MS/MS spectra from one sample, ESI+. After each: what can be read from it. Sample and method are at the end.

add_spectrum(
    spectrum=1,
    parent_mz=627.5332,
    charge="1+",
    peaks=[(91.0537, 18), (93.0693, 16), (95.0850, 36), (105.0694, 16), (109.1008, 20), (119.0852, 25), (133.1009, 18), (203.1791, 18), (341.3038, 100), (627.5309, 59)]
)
By mass alone: 133.1009 C10H13+, 119.0852 C9H11+, 109.1008 C8H13+, 105.0694 C8H9+, 95.0850 C7H11+, 93.0693 C7H9+, 91.0537 C7H7+. Often a marker: 91.0537 (benzyl or tropylium); isomers are possible. tR 2977 s.

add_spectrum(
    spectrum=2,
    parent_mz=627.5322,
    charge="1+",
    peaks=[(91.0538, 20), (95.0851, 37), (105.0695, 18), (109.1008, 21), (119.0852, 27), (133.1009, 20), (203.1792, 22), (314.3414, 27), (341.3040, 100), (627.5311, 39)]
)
By mass alone: 133.1009 C10H13+, 119.0852 C9H11+, 109.1008 C8H13+, 105.0695 C8H9+, 95.0851 C7H11+, 91.0538 C7H7+. Often a marker: 91.0538 (benzyl or tropylium); isomers are possible. tR 2919 s.

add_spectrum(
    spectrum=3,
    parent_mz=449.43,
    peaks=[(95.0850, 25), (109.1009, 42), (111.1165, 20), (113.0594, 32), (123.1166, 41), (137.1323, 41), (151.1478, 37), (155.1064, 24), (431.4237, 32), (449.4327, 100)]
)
By mass alone: 155.1064 C9H15O2+, 151.1478 C11H19+, 137.1323 C10H17+, 123.1166 C9H15+, 113.0594 C6H9O2+, 111.1165 C8H15+, 109.1009 C8H13+, 95.0850 C7H11+. tR 3316 s.

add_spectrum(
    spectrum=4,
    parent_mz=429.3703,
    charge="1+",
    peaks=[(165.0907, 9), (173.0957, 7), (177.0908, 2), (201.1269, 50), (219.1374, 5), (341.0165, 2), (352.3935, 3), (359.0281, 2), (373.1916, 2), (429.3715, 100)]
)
Unassigned. tR 2966 s.

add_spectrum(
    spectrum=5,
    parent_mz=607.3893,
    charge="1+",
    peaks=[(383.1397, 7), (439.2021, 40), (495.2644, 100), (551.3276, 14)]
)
Not annotated. tR 3345 s.

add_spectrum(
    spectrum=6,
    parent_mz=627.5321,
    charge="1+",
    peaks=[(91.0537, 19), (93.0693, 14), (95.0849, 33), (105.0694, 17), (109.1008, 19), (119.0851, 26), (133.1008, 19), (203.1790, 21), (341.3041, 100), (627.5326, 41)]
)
By mass alone: 133.1008 C10H13+, 119.0851 C9H11+, 109.1008 C8H13+, 105.0694 C8H9+, 95.0849 C7H11+, 93.0693 C7H9+, 91.0537 C7H7+. Often a marker: 91.0537 (benzyl or tropylium); isomers are possible. tR 3106 s.

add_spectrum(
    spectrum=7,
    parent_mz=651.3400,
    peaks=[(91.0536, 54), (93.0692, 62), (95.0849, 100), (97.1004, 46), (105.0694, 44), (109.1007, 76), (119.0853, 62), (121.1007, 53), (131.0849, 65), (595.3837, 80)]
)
By mass alone: 131.0849 C10H11+, 121.1007 C9H13+, 119.0853 C9H11+, 109.1007 C8H13+, 105.0694 C8H9+, 97.1004 C7H13+, 95.0849 C7H11+, 93.0692 C7H9+, 91.0536 C7H7+. Often a marker: 91.0536 (benzyl or tropylium); isomers are possible. tR 3261 s.

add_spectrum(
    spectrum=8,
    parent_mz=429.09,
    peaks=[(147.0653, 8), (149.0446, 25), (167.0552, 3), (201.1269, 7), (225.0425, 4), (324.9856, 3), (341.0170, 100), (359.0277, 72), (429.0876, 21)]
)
Likely siloxane background ion. tR 3031 s.

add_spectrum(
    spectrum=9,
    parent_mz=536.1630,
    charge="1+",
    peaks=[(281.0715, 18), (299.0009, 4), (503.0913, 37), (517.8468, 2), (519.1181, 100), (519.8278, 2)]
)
Likely siloxane background ion. A better scan would help confirm this. tR 3344 s.

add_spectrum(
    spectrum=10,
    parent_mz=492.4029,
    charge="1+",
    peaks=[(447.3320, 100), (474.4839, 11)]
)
Unassigned. tR 2907 s.

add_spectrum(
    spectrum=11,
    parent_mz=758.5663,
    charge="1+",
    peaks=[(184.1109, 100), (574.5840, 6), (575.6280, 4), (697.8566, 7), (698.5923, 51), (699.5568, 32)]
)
No confident match or formula. tR 3328 s.

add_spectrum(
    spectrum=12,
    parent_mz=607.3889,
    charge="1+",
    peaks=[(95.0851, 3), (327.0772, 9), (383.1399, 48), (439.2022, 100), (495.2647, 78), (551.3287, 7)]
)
No confident match or formula. tR 3282 s.

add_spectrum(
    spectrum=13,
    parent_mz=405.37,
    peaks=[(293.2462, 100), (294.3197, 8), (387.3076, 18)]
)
No confident match or formula. tR 2922 s.

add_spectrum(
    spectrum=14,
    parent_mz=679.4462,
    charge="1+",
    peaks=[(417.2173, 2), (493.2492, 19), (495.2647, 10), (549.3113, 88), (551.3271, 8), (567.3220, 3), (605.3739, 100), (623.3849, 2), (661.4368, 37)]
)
No confident match or formula. tR 3058 s.

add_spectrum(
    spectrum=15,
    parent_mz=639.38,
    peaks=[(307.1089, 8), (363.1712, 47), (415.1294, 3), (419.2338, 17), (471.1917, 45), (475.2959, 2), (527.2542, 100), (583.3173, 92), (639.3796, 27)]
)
Not annotated. tR 3300 s.

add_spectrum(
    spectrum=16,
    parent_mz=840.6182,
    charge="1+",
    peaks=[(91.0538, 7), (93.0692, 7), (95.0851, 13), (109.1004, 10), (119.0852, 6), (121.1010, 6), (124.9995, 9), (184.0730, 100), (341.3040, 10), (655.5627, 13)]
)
By mass alone: 121.1010 C9H13+, 119.0852 C9H11+, 109.1004 C8H13+, 95.0851 C7H11+, 93.0692 C7H9+, 91.0538 C7H7+. tR 3221 s.

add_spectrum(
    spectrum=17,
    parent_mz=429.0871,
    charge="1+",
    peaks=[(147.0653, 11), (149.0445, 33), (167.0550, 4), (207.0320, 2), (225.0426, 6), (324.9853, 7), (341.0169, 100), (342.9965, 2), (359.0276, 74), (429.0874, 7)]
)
Likely siloxane background ion. tR 3098 s.

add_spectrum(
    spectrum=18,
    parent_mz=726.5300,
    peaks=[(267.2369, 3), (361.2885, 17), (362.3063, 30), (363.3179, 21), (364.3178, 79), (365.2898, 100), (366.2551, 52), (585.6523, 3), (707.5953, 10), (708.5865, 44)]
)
Best ion formula, uncertain: C41H75NO7P+. The selected precursor is its M+2 isotope peak. tR 3349 s.

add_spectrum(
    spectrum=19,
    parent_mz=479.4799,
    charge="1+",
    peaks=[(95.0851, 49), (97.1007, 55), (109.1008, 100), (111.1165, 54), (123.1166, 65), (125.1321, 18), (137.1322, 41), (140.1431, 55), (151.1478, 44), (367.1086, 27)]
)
By mass alone: 151.1478 C11H19+, 140.1431 C9H18N+, 137.1322 C10H17+, 125.1321 C9H17+, 123.1166 C9H15+, 111.1165 C8H15+, 109.1008 C8H13+, 97.1007 C7H13+, 95.0851 C7H11+. tR 2872 s.

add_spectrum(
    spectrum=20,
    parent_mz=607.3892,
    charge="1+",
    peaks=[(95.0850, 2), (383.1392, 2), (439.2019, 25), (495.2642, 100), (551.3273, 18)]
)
No confident match or formula. tR 3172 s.

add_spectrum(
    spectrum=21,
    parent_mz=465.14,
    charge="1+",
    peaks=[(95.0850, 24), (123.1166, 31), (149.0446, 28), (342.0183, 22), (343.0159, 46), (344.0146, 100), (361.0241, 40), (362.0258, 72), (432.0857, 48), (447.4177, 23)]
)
By mass alone: 123.1166 C9H15+, 95.0850 C7H11+. tR 2996 s.

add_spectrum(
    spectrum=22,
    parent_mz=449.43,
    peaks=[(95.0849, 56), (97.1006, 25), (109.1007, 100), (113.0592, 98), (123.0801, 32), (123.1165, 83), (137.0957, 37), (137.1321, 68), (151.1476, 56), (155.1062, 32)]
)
By mass alone: 155.1062 C9H15O2+, 151.1476 C11H19+, 137.1321 C10H17+, 137.0957 C9H13O+, 123.1165 C9H15+, 123.0801 C8H11O+, 113.0592 C6H9O2+, 109.1007 C8H13+, 97.1006 C7H13+, 95.0849 C7H11+. tR 3256 s.

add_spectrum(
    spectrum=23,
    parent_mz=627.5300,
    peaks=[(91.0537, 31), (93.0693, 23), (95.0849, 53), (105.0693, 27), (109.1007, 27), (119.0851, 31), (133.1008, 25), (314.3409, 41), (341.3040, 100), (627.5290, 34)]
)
By mass alone: 133.1008 C10H13+, 119.0851 C9H11+, 109.1007 C8H13+, 105.0693 C8H9+, 95.0849 C7H11+, 93.0693 C7H9+, 91.0537 C7H7+. Often a marker: 91.0537 (benzyl or tropylium); isomers are possible. tR 2858 s.

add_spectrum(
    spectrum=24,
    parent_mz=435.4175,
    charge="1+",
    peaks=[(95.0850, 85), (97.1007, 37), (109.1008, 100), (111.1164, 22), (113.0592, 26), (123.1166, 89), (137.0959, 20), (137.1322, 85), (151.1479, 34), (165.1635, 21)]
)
By mass alone: 165.1635 C12H21+, 151.1479 C11H19+, 137.1322 C10H17+, 137.0959 C9H13O+, 123.1166 C9H15+, 113.0592 C6H9O2+, 111.1164 C8H15+, 109.1008 C8H13+, 97.1007 C7H13+, 95.0850 C7H11+. tR 3226 s.

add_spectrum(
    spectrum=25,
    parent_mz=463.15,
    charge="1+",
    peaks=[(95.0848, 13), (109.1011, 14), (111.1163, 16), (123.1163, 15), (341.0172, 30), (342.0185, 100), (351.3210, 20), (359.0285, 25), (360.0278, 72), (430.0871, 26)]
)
By mass alone: 123.1163 C9H15+, 111.1163 C8H15+, 109.1011 C8H13+, 95.0848 C7H11+. tR 2984 s.

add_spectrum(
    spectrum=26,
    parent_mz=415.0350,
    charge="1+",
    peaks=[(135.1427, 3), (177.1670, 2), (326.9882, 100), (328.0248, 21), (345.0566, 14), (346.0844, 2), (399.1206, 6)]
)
Likely inorganic or metal-containing ion. A better scan would help confirm this. tR 3349 s.

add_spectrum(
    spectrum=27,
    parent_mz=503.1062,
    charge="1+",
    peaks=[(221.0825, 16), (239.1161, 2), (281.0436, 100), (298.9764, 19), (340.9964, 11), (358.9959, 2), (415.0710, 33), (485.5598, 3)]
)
Likely siloxane background ion. tR 3348 s.

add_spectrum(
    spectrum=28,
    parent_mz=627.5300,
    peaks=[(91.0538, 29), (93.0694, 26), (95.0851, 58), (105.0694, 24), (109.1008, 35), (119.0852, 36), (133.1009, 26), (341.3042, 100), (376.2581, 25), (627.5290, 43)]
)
By mass alone: 133.1009 C10H13+, 119.0852 C9H11+, 109.1008 C8H13+, 105.0694 C8H9+, 95.0851 C7H11+, 93.0694 C7H9+, 91.0538 C7H7+. Often a marker: 91.0538 (benzyl or tropylium); isomers are possible. tR 3043 s.

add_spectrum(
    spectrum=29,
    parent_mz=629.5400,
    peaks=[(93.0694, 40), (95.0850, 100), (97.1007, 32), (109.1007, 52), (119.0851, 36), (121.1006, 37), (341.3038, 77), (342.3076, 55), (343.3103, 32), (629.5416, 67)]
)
Best ion formula, uncertain: C41H71O4+. tR 3107 s.

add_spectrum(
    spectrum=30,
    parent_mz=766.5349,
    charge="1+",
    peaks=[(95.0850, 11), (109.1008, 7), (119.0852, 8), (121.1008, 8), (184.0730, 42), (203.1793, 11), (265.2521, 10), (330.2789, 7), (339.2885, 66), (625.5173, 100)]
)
By mass alone: 121.1008 C9H13+, 119.0852 C9H11+, 109.1008 C8H13+, 95.0850 C7H11+. tR 3269 s.

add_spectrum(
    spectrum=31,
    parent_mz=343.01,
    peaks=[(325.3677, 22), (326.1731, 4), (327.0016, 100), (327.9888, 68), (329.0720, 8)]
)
Likely inorganic or metal-containing ion. A better scan would help confirm this. tR 3090 s.

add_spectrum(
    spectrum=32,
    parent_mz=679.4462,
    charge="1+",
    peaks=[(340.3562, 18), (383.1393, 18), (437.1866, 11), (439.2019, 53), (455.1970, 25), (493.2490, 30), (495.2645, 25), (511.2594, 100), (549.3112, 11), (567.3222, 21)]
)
No annotation. tR 2931 s.

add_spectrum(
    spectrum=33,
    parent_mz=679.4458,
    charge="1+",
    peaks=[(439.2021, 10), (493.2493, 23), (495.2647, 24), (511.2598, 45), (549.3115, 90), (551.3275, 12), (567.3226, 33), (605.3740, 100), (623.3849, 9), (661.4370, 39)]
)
No annotation. tR 2994 s.

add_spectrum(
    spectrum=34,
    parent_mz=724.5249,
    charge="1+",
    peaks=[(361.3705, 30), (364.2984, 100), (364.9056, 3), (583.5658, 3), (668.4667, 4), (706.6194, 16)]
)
Unknown. tR 3340 s.

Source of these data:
Organism: Homo sapiens
MS platform: LTQ Orbitrap Velos
Extract: MPLEx chloroform phase (lipids)
Treatment: mock infection
Material: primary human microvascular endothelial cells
Time: 48 h
Method: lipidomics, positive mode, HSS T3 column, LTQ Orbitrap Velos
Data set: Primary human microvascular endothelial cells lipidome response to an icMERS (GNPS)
